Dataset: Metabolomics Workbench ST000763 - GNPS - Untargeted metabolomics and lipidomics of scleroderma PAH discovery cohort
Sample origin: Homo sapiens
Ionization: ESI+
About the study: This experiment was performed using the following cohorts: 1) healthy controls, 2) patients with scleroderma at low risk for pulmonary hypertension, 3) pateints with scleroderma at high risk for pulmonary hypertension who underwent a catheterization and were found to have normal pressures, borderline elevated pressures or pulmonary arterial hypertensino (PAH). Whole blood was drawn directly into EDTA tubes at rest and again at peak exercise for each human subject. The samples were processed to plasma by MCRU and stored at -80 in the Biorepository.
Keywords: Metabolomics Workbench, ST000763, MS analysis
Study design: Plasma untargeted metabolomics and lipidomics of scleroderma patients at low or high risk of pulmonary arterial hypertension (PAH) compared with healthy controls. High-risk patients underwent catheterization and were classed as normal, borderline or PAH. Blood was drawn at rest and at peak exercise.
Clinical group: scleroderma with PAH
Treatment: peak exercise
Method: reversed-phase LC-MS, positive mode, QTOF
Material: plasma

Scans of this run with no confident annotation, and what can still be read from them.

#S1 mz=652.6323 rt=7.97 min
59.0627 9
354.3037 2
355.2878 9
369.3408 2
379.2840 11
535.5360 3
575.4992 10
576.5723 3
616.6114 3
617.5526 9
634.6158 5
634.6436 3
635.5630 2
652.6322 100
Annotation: Losses from the precursor: 2 H2O to 616.6114.

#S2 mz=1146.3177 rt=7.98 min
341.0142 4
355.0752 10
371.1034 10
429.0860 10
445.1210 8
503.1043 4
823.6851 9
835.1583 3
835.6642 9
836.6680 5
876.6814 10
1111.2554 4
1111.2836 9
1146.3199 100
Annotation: Likely siloxane background ion. A better scan would help confirm this. Estimated probability 0.93.

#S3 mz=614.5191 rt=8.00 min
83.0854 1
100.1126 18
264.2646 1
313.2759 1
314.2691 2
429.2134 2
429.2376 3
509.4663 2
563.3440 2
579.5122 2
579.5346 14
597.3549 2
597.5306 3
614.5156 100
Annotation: Small ions: 100.1126 C6H14N+, 83.0854 C6H11+.

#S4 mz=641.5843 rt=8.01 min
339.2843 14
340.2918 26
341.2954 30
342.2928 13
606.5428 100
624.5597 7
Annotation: Formula candidates: C38H77N2O5+ 0.56. If C38H77N2O5+: fragments: 624.5597 C38H74NO5+, 606.5428 C38H72NO4+, 341.2954 C23H37N2+.

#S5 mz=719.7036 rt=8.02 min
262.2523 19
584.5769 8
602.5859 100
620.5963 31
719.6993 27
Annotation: Formula candidates: C46H91N2O3+ 0.31.

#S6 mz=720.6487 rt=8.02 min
100.1128 18 C6H14N+
262.2522 7 C18H32N+
263.2550 4
579.5327 14 C37H71O4+ (loss of C8H15NO)
585.5812 5 C37H77O4+ (loss of C8H9NO)
602.5853 8 C40H76NO2+ (loss of C5H10O3)
603.5899 52 C44H75+ (loss of CH11NO5)
620.6025 3
621.5989 20 C44H77O+ (loss of CH9NO4)
720.6493 100 C45H86NO5+ (precursor)
Annotation: Best ion formula, uncertain: C45H86NO5+. Estimated probability 0.78.
Chance of each structure for C45H85NO5 [M+H]+: CCCCCCCCC=CCCCCCCCC(=O)OCC(COCCN(CC)CC)OC(=O)CCCCCCCC=CCCCCCCCC (25%) | other (75%)

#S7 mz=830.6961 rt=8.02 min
184.0735 10 C5H15NO4P+
185.0747 3
186.0751 2
647.4937 1
650.6456 8 C42H84NO3+ (loss of C6H13O4P)
668.6506 23
771.4866 2
772.6136 5
812.6770 1
823.6654 7
824.6481 1
824.6716 4
825.6793 2
830.7031 100 C48H97NO7P+ (precursor)
Annotation: Tentatively the lipid PC O-40:1 (C48H96NO7P, [M+H]+). Estimated probability 0.59.

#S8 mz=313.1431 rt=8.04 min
65.0425 4
91.0554 60
149.0233 100 C8H5O3+ (loss of C11H16O)
170.1182 6
205.0860 34 C12H13O3+ (loss of C7H8O)
239.0649 7
254.1716 5
313.1440 30 C19H21O4+ (precursor)
Annotation: Likely Benzyl butyl phthalate, CCCCOC(=O)c1ccccc1C(=O)OCc1ccccc1 or a close isomer (C19H20O4, [M+H]+). Likely class: Benzene and substituted derivatives. A better scan would help confirm this. Estimated probability 0.80.
Chance of each structure for C19H20O4 [M+H]+: Benzyl butyl phthalate, CCCCOC(=O)c1ccccc1C(=O)OCc1ccccc1 (80%) | other (20%)
